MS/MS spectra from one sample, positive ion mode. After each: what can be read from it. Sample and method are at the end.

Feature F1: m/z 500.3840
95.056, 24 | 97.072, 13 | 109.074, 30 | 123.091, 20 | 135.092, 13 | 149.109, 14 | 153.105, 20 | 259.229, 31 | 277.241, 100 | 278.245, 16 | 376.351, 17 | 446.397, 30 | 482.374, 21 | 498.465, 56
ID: Neutral losses: H2O to 482.374. Low-mass fragments fit 135.092 C8H11N2+. tR 326 s.

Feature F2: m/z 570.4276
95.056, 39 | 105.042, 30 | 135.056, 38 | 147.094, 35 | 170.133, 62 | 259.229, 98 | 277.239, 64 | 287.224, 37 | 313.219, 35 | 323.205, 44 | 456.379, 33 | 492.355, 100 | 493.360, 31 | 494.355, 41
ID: Unassigned. tR 328 s.

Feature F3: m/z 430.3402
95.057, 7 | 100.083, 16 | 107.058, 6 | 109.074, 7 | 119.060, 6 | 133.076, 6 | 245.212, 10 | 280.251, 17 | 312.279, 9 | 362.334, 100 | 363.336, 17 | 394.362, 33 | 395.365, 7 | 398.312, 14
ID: Neutral losses: CH4O to 398.312, HCl to 394.362. Low-mass fragments fit 133.076 C8H9N2+. tR 330 s.

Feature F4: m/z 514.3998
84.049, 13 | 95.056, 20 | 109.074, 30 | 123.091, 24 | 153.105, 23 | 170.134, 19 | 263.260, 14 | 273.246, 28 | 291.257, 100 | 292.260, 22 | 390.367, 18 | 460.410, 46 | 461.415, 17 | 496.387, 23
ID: Neutral losses: H2O to 496.387. Low-mass fragments fit 123.091 C7H11N2+. tR 331 s.

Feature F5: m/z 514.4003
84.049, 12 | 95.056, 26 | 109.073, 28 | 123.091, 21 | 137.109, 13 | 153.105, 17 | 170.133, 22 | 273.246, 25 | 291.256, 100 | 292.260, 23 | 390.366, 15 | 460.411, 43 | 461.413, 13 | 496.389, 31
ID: Neutral losses: H2O to 496.389. tR 334 s.

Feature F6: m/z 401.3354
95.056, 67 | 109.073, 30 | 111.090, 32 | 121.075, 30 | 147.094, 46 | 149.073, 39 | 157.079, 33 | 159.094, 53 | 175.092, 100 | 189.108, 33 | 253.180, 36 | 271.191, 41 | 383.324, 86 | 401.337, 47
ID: Neutral losses: H2O to 383.324. tR 335 s.

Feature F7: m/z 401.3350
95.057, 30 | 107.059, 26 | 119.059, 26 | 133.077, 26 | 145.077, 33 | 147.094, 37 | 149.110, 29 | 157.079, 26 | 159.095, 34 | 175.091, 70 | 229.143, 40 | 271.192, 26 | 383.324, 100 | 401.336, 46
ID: Neutral losses: H2O to 383.324. tR 337 s.

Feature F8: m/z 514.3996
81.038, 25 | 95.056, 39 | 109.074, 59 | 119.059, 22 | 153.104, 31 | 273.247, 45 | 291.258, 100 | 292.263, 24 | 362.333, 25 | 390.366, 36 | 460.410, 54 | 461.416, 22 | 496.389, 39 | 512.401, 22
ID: Neutral losses: H2O to 496.389. tR 338 s.

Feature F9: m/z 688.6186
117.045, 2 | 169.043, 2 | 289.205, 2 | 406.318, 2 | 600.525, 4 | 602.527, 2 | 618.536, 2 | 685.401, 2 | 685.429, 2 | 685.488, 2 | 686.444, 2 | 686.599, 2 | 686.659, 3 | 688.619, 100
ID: Reads as inorganic or metal-containing ion. A better scan would help confirm this. tR 342 s.

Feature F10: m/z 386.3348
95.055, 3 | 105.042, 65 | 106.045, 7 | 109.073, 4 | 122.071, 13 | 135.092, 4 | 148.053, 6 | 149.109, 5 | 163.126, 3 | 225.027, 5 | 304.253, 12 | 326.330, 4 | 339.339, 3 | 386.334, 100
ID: Low-mass fragments fit 135.092 C8H11N2+, 122.071 C6H8N3+. tR 343 s.

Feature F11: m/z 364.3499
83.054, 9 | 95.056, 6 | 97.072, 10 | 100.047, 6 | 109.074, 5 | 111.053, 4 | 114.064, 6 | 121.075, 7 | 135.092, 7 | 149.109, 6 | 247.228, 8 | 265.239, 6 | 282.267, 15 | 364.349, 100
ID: Low-mass fragments fit 135.092 C8H11N2+. tR 350 s.

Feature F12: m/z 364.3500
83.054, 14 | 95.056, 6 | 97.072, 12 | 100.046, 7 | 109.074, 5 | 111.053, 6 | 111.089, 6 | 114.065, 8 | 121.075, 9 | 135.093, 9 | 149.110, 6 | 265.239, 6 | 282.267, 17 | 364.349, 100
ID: Unknown. tR 352 s.

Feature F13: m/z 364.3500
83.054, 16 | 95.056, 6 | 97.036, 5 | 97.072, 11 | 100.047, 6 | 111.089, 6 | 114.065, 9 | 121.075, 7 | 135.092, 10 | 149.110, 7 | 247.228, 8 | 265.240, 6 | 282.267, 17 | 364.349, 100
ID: Unassigned. tR 353 s.

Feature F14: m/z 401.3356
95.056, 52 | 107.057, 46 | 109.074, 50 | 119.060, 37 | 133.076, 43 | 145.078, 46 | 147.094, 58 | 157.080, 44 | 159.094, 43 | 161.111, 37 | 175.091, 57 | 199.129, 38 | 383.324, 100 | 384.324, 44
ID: Neutral losses: H2O to 383.324. Low-mass fragments fit 133.076 C8H9N2+, 119.060 C7H7N2+. tR 354 s.

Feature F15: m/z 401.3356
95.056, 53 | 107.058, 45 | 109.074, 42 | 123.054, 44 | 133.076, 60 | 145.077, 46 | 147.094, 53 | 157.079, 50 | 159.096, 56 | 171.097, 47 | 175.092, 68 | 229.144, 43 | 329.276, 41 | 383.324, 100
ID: Neutral losses: H2O to 383.324. Low-mass fragments fit 133.076 C8H9N2+. tR 355 s.

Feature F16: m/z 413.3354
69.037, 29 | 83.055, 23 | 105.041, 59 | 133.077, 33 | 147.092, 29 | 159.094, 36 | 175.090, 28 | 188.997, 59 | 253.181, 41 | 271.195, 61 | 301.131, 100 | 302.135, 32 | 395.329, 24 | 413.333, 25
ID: No confident match or formula. tR 356 s.

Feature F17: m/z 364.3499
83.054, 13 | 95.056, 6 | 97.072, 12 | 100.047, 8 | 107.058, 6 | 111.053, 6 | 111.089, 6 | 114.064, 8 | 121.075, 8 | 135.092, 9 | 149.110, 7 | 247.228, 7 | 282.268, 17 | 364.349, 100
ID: Low-mass fragments fit 135.092 C8H11N2+. tR 356 s.

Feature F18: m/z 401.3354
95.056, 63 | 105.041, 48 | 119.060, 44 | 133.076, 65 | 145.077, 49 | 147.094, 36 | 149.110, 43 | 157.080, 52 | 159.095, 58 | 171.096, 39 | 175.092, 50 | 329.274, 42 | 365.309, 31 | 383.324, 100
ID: Neutral losses: H2O to 383.324. Low-mass fragments fit 133.076 C8H9N2+, 119.060 C7H7N2+. tR 357 s.

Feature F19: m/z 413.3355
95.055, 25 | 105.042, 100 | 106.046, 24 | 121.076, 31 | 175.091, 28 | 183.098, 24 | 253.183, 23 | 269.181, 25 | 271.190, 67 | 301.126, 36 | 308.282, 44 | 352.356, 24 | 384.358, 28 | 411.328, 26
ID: Low-mass fragments fit 121.076 C7H9N2+. tR 360 s.

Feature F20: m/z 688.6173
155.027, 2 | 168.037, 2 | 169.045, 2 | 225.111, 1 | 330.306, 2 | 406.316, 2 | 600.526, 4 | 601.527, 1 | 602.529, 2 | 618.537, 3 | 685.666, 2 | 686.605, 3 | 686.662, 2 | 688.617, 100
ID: Reads as inorganic or metal-containing ion. A better scan would help confirm this. tR 362 s.

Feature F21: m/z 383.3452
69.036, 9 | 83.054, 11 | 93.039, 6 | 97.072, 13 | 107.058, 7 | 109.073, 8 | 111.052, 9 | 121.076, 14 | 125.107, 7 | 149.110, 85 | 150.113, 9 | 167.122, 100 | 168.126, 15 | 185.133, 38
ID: Low-mass fragments fit 125.107 C7H13N2+, 121.076 C7H9N2+. tR 364 s.

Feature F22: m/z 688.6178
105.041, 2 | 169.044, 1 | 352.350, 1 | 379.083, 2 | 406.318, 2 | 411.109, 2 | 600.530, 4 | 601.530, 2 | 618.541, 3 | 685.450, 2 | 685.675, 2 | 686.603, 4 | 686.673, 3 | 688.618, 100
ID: Reads as inorganic or metal-containing ion. A better scan would help confirm this. tR 365 s.

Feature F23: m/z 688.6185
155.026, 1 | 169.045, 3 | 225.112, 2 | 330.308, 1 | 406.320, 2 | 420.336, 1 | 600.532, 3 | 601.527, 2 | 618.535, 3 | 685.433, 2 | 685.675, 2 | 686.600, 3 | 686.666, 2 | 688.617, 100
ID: Reads as inorganic or metal-containing ion. A better scan would help confirm this. tR 367 s.

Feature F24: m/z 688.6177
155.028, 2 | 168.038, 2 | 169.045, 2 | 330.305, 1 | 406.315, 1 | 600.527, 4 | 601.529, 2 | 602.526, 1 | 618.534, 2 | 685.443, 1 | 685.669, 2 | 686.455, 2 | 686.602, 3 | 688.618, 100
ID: Reads as inorganic or metal-containing ion. A better scan would help confirm this. tR 370 s.

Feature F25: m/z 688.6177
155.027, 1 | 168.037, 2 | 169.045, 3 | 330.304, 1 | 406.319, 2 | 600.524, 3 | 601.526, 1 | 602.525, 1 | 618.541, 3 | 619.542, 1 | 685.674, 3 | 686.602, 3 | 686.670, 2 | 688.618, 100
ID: Reads as inorganic or metal-containing ion. A better scan would help confirm this. tR 371 s.

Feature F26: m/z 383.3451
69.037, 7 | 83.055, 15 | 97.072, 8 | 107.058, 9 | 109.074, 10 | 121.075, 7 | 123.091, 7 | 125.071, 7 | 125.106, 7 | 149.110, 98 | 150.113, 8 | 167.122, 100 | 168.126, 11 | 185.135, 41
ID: Low-mass fragments fit 125.071 C6H9N2O+, 121.075 C7H9N2+. tR 376 s.

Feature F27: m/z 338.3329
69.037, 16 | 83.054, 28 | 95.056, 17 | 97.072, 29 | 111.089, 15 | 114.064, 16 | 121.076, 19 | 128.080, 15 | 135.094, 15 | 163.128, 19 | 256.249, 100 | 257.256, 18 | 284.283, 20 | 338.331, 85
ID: Low-mass fragments fit 121.076 C7H9N2+. tR 378 s.

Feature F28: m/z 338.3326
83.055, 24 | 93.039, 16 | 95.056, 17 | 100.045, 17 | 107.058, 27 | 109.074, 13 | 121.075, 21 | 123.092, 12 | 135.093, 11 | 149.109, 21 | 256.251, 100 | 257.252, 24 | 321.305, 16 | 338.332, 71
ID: Neutral losses: NH3 to 321.305. tR 380 s.

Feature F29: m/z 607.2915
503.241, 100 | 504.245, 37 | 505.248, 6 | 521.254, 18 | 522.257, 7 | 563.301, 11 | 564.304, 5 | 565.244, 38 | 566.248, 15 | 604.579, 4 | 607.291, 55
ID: Neutral losses: C3H6 to 565.244, CO2 to 563.301. tR 381 s.

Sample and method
Sample origin: Moorena bouillonii
Instrument: impact HD
Material: cyanobacterial biomass
Extract: dichloromethane-methanol (2:1)
Setting: Guam
Latitude and longitude as deposited: 13.45 N, 144.66 E
Shrimp association: nonshrimp
Dataset: Moorena bouillonii extracts
MassIVE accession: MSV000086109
